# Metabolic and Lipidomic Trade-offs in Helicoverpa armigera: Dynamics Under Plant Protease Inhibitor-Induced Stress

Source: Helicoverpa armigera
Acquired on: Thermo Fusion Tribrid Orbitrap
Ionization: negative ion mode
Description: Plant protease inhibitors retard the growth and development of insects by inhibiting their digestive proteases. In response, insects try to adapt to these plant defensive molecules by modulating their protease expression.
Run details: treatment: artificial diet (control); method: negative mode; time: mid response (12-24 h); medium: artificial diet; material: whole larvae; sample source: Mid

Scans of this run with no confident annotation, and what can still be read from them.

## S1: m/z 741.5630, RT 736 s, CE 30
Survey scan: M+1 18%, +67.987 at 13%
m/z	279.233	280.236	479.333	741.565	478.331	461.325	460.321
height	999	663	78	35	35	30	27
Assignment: Likely the lipid PC O-34:3 (C42H80NO7P, [M-H]-). What was isolated is the M+1 isotope of that ion. Confidence 0.71.

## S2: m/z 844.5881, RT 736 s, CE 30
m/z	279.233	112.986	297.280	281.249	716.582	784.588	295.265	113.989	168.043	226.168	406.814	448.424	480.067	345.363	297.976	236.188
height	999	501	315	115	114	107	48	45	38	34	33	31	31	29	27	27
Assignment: Tentative composition C49H83NO8P-. Confidence 0.51. The spectrum may be mixed.
Assigned peaks: 279.233: C18H31O2- | 281.249: C18H33O2- | 295.265: C19H35O2- | 297.280: C19H37O2-

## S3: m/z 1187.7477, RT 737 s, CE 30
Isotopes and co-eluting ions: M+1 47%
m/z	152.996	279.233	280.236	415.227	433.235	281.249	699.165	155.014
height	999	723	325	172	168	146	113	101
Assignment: Tentative composition C63H111O16P2-. What was isolated is the M+2 isotope of that ion. Confidence 0.69.

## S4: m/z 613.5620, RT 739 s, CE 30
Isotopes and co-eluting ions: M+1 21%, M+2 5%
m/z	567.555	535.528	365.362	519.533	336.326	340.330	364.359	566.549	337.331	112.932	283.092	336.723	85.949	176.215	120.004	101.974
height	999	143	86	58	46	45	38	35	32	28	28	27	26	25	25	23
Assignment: Likely inorganic or metal-containing ion. Confidence 0.80.

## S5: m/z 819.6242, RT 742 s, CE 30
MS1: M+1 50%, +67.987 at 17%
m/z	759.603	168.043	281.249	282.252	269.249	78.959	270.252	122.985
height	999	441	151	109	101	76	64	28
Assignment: A weak lead: SM 38:1;O3, C43H87N2O7P, [M+HCOO]-. Confidence 0.61.
Assigned peaks: 78.959: O3P- | 168.043: C4H11NO4P- | 269.249: C17H33O2- | 281.249: C18H33O2- | 759.603: C42H84N2O7P-

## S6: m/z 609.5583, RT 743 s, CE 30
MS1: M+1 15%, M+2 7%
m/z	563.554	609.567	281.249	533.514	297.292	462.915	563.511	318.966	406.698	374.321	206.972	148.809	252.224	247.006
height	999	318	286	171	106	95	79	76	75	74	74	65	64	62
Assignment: Neutral losses: CH2O2 to 563.554. Tentative formulas, best first: C37H73N2O4-, score 0.65. Under C37H73N2O4-: peaks explained: 563.554 C36H71N2O2-, 297.292 C18H37N2O-, 281.249 C18H33O2-. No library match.

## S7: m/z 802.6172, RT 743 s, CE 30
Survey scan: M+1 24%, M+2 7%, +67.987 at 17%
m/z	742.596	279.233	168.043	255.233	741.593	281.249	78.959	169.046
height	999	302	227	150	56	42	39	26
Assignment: Lipid SM 38:2;O2 (C43H85N2O6P, [M+HCOO]-); chains and positions are not fixed. What was isolated is the M+1 isotope of that ion. Confidence 0.92.

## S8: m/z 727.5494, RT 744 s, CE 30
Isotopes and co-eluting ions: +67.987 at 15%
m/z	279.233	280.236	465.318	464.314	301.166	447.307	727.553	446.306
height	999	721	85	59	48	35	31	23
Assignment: Likely the lipid PE O-36:3 (C41H78NO7P, [M-H]-). What was isolated is the M+1 isotope of that ion. Confidence 0.89.

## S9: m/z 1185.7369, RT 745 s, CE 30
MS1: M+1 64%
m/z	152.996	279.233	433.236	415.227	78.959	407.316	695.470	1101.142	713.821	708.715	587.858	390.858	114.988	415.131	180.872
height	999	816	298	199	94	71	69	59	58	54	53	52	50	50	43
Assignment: Likely formula C63H112O16P2 ([M-H]-, ion C63H111O16P2-). Class: Glycerophospholipids. Confidence 0.73.
Candidates for C63H112O16P2 [M-H]-, with the chance of each: CCCCCC=CCC=CCCCCCCCC(=O)OCC(O)COP(=O)(O)OCC(O)COP(=O)(O)OCC(COC(=O)CCCCCCCC=CCC=CCCCCC)OC(=O)CCCCCCCC=CCC=CCCCCC: 43% | 1,2,2'-trilinoleoyl-,1'-monolysocardiolipin, CCCCCC=CCC=CCCCCCCCC(=O)OCC(COP(=O)(O)OCC(O)COP(=O)(O)OCC(CO)OC(=O)CCCCCCCC=CCC=CCCCCC)OC(=O)CCCCCCCC=CCC=CCCCCC: 15% | not listed: 42%
Assigned peaks: 78.959: O3P- | 152.996: C3H6O5P- | 279.233: C18H31O2- | 407.316: C25H43O4- | 433.236: C21H38O7P-

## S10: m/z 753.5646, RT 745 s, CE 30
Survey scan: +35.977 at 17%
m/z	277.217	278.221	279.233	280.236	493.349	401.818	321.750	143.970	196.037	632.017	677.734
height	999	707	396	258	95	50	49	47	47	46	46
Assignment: A weak lead: PE O-38:4, C43H80NO7P, [M-H]-. What was isolated is the M+1 isotope of that ion. Confidence 0.56.

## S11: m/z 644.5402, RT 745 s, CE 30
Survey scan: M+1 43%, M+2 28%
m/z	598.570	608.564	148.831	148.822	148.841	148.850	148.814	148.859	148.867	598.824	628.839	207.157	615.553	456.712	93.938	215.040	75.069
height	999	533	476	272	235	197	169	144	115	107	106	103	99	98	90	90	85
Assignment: Likely inorganic or metal-containing ion. Confidence 0.80.

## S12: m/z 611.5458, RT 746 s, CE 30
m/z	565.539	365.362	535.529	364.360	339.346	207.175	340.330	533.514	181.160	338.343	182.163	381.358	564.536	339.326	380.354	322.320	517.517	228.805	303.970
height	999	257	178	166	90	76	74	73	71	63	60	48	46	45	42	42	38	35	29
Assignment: Ion formula C37H72NO5-; adduct and structure open. What was isolated is the M+1 isotope of that ion.

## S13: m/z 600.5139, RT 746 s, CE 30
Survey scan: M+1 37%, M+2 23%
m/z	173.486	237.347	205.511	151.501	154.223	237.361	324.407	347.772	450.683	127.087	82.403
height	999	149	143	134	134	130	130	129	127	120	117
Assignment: Likely inorganic or metal-containing ion. A better scan would help confirm this. Confidence 0.78.

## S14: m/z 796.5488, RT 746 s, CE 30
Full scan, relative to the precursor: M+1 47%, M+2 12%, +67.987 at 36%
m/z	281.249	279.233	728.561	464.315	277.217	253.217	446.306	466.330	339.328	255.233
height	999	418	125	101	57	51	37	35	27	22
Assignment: A weak lead: PE O-36:2, C41H80NO7P, [M-H+HCOONa]-. This ion alone may not settle the call. Confidence 0.62.
Assigned peaks: 253.217: C16H29O2- | 277.217: C18H29O2- | 279.233: C18H31O2- | 281.249: C18H33O2-

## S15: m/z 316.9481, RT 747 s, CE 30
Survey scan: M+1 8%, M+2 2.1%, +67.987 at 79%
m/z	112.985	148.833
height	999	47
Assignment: Likely inorganic or metal-containing ion. Confidence 0.80.

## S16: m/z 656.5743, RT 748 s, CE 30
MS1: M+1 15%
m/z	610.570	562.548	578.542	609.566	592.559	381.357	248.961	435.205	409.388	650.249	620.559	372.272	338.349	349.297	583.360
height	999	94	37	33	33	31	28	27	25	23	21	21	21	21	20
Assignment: Likely inorganic or metal-containing ion. Confidence 0.80.

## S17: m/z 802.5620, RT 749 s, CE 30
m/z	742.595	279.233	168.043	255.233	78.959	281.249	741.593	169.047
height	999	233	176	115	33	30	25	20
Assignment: Tentative composition C43H81NO10P-. Some main peaks are unassigned, so the spectrum may be mixed. The spectrum may be mixed.

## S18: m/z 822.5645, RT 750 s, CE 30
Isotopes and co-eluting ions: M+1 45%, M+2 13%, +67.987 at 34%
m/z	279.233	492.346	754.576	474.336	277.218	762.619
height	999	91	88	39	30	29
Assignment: A weak lead: PE O-38:3, C43H82NO7P, [M-H+HCOONa]-. This ion alone may not settle the call. Confidence 0.50.
Assigned peaks: 279.233: C18H31O2-

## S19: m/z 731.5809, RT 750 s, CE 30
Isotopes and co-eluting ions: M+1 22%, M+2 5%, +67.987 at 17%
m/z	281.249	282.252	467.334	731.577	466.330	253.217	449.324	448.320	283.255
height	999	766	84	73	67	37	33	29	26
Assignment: Likely the lipid PE O-36:1 (C41H82NO7P, [M-H]-). What was isolated is the M+1 isotope of that ion. Confidence 0.87.
